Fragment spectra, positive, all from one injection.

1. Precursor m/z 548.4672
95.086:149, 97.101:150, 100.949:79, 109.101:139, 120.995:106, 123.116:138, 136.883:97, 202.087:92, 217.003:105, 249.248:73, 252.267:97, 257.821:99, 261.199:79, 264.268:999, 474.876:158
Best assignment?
Main product ions: 264.268 C18H34N+, 97.101 C7H13+, 95.086 C7H11+. Ion formula probably C34H62NO4+. Confidence 0.70. Retention time: 77.0 min.

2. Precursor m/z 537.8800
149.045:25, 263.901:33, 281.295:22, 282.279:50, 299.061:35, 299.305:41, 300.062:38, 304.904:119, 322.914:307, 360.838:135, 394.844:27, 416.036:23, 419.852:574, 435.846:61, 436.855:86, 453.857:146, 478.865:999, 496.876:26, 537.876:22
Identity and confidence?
Likely inorganic or metal-containing ion. Confidence 0.80. Retention time: 77.2 min.

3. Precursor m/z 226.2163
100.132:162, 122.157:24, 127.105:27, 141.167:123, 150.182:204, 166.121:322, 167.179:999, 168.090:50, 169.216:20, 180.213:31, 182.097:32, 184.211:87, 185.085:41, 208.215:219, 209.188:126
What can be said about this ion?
Peaks explained: 209.188 C14H25O+, 167.179 C12H23+. Ion formula probably C14H28NO+. Confidence 0.82. Retention time: 77.5 min.

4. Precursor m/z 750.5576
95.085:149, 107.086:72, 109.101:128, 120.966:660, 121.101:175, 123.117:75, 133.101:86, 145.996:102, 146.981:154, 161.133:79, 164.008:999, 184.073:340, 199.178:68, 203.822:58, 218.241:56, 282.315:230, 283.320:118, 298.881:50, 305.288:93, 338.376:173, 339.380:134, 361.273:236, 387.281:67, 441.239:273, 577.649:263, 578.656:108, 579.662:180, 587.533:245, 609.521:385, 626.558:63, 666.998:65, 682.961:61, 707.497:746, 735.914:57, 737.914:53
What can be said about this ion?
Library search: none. No confident formula. Low-mass fragments fit 161.133 C12H17+, 133.101 C10H13+, 121.101 C9H13+, 109.101 C8H13+, 95.085 C7H11+. Retention time: 77.6 min.

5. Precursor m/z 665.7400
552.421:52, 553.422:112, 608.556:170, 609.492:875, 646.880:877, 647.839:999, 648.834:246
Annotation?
Likely inorganic or metal-containing ion. Confidence 0.80. Retention time: 77.7 min.

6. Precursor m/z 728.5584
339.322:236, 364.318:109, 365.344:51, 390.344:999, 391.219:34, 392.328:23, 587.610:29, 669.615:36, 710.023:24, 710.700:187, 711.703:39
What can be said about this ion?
Composition C41H79NO7P+; not identified further. This scan alone may not settle the call. Retention time: 78.0 min.

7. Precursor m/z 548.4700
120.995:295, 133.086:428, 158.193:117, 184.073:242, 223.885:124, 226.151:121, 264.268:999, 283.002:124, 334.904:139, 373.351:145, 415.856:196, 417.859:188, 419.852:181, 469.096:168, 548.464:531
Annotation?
Ion formula probably C34H62NO4+. This scan alone may not settle the call. Retention time: 78.2 min.

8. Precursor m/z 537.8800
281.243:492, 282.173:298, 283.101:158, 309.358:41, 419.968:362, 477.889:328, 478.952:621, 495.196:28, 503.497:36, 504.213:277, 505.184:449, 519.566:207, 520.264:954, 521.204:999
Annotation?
Likely inorganic or metal-containing ion. This scan alone may not settle the call. Confidence 0.78. Retention time: 78.2 min.

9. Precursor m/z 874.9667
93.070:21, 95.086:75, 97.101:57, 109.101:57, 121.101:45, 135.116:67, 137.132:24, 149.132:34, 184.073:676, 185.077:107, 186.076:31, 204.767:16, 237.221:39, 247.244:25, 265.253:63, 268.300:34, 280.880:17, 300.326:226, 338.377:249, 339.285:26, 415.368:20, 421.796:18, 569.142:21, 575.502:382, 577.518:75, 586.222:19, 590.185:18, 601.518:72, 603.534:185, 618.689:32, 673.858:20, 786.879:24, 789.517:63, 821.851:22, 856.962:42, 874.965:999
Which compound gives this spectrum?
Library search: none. No confident formula. Low-mass fragments fit 135.116 C10H15+, 121.101 C9H13+, 109.101 C8H13+, 97.101 C7H13+, 95.086 C7H11+. Retention time: 78.2 min.

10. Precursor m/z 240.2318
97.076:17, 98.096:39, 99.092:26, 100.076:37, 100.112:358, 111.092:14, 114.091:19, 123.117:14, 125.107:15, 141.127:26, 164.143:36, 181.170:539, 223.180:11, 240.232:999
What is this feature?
Main product ions: 141.127 C9H17O+, 100.112 C6H14N+, 100.076 C5H10NO+, 98.096 C6H12N+. Ion formula probably C15H30NO+. Retention time: 78.3 min.

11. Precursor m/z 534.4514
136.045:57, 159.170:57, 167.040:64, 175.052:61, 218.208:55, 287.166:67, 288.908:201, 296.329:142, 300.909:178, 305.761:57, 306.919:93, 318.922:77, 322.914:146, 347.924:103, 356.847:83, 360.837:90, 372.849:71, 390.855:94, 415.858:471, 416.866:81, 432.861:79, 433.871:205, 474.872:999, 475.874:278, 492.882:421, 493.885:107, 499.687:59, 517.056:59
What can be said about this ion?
Ion formula probably C33H60NO4+. This scan alone may not settle the call. Retention time: 78.6 min.

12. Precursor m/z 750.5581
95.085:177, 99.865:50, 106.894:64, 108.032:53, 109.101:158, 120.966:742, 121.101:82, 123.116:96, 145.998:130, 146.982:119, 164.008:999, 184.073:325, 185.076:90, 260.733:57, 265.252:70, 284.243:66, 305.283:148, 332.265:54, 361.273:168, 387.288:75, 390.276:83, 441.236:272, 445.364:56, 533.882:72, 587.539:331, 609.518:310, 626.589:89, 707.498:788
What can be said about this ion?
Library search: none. No confident formula. Low-mass fragments fit 123.116 C9H15+, 121.101 C9H13+, 109.101 C8H13+, 95.085 C7H11+. Retention time: 78.6 min.

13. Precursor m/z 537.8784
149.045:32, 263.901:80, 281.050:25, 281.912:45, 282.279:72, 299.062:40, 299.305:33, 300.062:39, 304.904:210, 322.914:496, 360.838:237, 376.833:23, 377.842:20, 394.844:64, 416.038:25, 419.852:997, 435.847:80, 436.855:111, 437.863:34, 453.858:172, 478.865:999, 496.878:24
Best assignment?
Likely inorganic or metal-containing ion. Confidence 0.80. Retention time: 79.2 min.

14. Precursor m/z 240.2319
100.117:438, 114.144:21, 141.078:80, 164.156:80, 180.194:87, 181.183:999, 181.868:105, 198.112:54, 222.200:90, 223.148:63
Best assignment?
Ion formula probably C15H30NO+. Confidence 0.79. Retention time: 79.3 min.
Ranked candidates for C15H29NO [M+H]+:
  12-amino-2,6,10-trimethyldodeca-8,10-dien-2-ol, CC(C=CCC(C)CCCC(C)(C)O)=CCN 13%
  other 87%

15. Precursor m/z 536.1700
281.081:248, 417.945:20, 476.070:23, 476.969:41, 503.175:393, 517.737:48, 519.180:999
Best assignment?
Likely siloxane background ion. This scan alone may not settle the call. Confidence 0.93. Retention time: 80.2 min.

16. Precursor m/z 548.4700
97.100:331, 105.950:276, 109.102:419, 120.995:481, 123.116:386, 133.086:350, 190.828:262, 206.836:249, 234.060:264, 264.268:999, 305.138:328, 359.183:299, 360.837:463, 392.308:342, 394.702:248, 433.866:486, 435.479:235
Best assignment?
Ion formula probably C34H62NO4+. This scan alone may not settle the call. Retention time: 80.2 min.

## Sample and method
Sample origin: Homo sapiens
MS platform: LTQ Orbitrap Velos
Material: primary human airway epithelial cells
Treatment: icMERS-CoV infection
Method: lipidomics, positive mode, LC-MS/MS, LTQ Orbitrap Velos
Time: 0 h
Extract: MPLEx chloroform/methanol, lipid phase
Data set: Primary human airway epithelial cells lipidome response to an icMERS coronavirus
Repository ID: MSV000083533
